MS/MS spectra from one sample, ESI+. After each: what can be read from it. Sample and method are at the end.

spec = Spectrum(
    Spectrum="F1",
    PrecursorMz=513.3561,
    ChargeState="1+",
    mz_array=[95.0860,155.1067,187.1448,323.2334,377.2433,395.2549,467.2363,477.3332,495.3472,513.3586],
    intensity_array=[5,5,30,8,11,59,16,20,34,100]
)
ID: Precursor loses H2O to 495.3472. Small ions: 95.0860 C7H11+. Ranked ion formulas (unconfirmed): C27H49N2O7+ (77% of fragment height). Retention time: 6.2 min.

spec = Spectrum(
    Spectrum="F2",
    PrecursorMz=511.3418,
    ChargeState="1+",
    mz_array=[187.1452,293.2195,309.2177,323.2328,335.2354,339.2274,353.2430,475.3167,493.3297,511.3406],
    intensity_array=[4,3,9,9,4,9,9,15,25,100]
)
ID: No confident match or formula. Retention time: 6.2 min.

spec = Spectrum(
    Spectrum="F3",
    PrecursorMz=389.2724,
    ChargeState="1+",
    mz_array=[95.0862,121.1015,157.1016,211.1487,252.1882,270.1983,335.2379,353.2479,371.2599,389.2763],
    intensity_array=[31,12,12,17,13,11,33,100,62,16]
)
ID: Small ions: 157.1016 C12H13+, 121.1015 C9H13+, 95.0862 C7H11+. Retention time: 6.2 min.

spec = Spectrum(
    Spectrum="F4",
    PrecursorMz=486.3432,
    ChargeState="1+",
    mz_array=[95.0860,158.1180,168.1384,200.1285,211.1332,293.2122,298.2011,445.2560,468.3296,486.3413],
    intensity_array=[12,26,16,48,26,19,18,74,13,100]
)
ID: Small ions: 95.0860 C7H11+. Retention time: 6.3 min.

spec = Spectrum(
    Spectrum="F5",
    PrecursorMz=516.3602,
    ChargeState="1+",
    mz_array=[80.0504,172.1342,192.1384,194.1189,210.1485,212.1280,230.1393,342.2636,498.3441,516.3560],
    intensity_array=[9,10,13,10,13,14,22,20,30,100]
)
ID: Small ions: 172.1342 C9H18NO2+, 80.0504 C5H6N+. Retention time: 6.3 min.

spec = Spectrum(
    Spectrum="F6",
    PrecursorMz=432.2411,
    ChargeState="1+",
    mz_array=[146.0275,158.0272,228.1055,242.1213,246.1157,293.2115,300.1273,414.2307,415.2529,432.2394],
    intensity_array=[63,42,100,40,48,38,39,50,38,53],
    ann=["C5H8NO2S+","C6H8NO2S+","C11H18NO2S+","C12H20NO2S+","C11H20NO3S+","C18H29O3+","C14H22NO4S+","C21H36NO5S+ loss of H2O","","C21H38NO6S+ precursor"]
)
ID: Likely formula C21H37NO6S ([M+H]+, ion C21H38NO6S+). A better scan would help confirm this. (p = 0.83). Retention time: 6.3 min.

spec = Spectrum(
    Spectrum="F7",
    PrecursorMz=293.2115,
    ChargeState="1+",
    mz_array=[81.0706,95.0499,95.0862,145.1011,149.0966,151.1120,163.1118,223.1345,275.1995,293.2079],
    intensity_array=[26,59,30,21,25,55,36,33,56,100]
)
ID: Small ions: 149.0966 C10H13O+, 145.1011 C11H13+, 95.0862 C7H11+, 95.0499 C6H7O+, 81.0706 C6H9+. Retention time: 6.4 min.

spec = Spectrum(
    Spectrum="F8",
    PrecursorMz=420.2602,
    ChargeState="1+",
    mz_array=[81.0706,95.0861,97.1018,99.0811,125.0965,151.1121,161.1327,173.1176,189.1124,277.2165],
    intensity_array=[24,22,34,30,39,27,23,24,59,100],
    ann=["C6H9+","C7H11+","C7H13+","C6H11O+","C8H13O+","C10H15O+","C12H17+","C9H17O3+","C9H17O4+","C18H29O2+"]
)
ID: Likely formula C20H34O8 ([M+NH4]+, ion C20H38NO8+). A better scan would help confirm this. (p = 0.73). Retention time: 6.4 min.
Ranked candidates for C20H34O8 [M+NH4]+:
- 0.08 hexadecane-1,8,9,16-tetracarboxylic acid, O=C(O)CCCCCCCC(C(=O)O)C(CCCCCCCC(=O)O)C(=O)O
- 0.03 hexadecane-1,4,5,16-tetracarboxylic acid, O=C(O)CCCCCCCCCCCC(C(=O)O)C(CCCC(=O)O)C(=O)O
- 0.03 hexadecane-1,7,10,16-tetracarboxylic acid, O=C(O)CCCCCCC(CCC(CCCCCCC(=O)O)C(=O)O)C(=O)O
- 0.86 none of these

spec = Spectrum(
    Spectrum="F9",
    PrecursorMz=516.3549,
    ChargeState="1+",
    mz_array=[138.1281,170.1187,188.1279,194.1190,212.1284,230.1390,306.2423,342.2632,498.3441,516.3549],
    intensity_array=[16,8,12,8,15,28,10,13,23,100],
    ann=["C9H16N+","C9H16NO2+","C9H18NO3+","C11H16NO2+","C11H18NO3+","C11H20NO4+","","","C27H48NO7+ loss of H2O","C27H50NO8+ precursor"]
)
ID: Tentative composition C27H50NO8+. (p = 0.88). Retention time: 6.4 min.

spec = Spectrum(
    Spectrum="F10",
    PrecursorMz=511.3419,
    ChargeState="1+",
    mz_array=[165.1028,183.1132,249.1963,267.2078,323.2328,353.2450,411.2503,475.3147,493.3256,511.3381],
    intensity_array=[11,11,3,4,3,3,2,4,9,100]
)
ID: Small ions: 165.1028 C9H13N2O+. Retention time: 6.4 min.

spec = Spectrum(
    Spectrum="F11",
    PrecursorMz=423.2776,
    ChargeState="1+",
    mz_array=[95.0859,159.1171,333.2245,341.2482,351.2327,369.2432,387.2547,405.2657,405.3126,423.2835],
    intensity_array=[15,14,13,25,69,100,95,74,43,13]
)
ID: Small ions: 159.1171 C12H15+, 95.0859 C7H11+. Ranked ion formulas (unconfirmed): C25H35N4O2+ (89% of fragment height). Retention time: 6.4 min.

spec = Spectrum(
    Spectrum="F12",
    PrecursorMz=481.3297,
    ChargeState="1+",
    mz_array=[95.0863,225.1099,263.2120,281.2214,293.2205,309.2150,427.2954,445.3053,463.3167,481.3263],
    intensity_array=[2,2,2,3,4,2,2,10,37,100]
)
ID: Small ions: 95.0863 C7H11+. Ranked ion formulas (unconfirmed): C26H45N2O6+ (66% of fragment height). Retention time: 6.4 min.

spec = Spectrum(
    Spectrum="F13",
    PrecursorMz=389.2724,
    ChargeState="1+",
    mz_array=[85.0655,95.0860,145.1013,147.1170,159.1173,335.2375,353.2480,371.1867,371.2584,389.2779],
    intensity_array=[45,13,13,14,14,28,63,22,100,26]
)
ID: Small ions: 159.1173 C12H15+, 147.1170 C11H15+, 145.1013 C11H13+, 95.0860 C7H11+, 85.0655 C5H9O+. Retention time: 6.4 min.

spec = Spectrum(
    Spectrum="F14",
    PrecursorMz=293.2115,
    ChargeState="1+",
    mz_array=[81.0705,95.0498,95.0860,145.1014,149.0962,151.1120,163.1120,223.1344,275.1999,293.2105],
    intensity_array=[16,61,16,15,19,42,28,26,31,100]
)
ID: Small ions: 145.1014 C11H13+, 95.0860 C7H11+, 95.0498 C6H7O+, 81.0705 C6H9+. Retention time: 6.5 min.

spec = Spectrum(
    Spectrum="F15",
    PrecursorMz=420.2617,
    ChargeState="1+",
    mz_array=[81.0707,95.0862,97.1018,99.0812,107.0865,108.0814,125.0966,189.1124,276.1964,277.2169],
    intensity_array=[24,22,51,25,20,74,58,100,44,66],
    ann=["C6H9+","C7H11+","C7H13+","C6H11O+","C8H11+","","C8H13O+","C9H17O4+","C17H26NO2+","C18H29O2+"]
)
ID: Tentative composition C20H38NO8+. A better scan would help confirm this. (p = 0.64). Retention time: 6.5 min.

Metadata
Species: Mus musculus
Acquired on: Q Exactive
Extract: methanol-water (4:1)
Method: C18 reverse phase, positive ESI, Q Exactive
Treatment: iron-enriched diet (0.6% Fe)
Time: day 75
Health: healthy
Material: feces
Dataset: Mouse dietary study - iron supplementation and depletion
